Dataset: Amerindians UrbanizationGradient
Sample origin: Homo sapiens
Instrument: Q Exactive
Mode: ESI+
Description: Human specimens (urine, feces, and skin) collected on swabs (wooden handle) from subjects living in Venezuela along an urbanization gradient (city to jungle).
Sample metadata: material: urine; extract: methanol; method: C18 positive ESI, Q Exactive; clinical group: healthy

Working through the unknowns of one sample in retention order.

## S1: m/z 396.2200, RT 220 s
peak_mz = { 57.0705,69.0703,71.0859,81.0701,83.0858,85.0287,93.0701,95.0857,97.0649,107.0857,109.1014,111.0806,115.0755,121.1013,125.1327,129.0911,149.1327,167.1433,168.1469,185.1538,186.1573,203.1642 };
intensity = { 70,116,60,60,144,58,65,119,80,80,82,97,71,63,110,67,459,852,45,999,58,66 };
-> Candidate ion formulas, none certain: C21H34NO4S+, score 0.84. The first would be C21H33NO4S as [M+H]+. Assuming C21H34NO4S+: fragments: 203.1642 C11H23O3+, 185.1538 C11H21O2+, 167.1433 C11H19O+, 149.1327 C11H17+, 129.0911 C7H13O2+, 125.1327 C9H17+, 121.1013 C9H13+, 115.0755 C6H11O2+, 111.0806 C7H11O+, 109.1014 C8H13+, 107.0857 C8H11+, 97.0649 C6H9O+, 95.0857 C7H11+, 93.0701 C7H9+, 85.0287 C4H5O2+, 83.0858 C6H11+, 81.0701 C6H9+, 71.0859 C5H11+, 69.0703 C5H9+, 57.0705 C4H9+.

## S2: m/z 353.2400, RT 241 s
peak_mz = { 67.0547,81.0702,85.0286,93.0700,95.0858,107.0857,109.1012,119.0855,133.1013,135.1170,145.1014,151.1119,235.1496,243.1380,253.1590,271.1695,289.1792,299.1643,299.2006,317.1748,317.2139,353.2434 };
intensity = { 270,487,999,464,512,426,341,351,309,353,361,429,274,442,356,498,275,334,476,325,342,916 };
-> By mass alone: 151.1119 C10H15O+, 145.1014 C11H13+, 135.1170 C10H15+, 133.1013 C10H13+, 119.0855 C9H11+, 109.1012 C8H13+, 107.0857 C8H11+, 95.0858 C7H11+, 93.0700 C7H9+, 85.0286 C4H5O2+, 81.0702 C6H9+, 67.0547 C5H7+.

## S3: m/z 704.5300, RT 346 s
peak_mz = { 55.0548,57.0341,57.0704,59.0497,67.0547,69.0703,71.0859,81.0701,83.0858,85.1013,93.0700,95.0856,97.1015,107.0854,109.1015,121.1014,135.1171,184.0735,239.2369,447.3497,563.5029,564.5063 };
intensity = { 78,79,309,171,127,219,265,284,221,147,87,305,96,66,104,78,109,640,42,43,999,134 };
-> By mass alone: 135.1171 C10H15+, 121.1014 C9H13+, 109.1015 C8H13+, 107.0854 C8H11+, 97.1015 C7H13+, 95.0856 C7H11+, 93.0700 C7H9+, 85.1013 C6H13+, 83.0858 C6H11+, 81.0701 C6H9+, 71.0859 C5H11+, 69.0703 C5H9+, 67.0547 C5H7+, 59.0497 C3H7O+, 57.0704 C4H9+, 57.0341 C3H5O+, 55.0548 C4H7+.
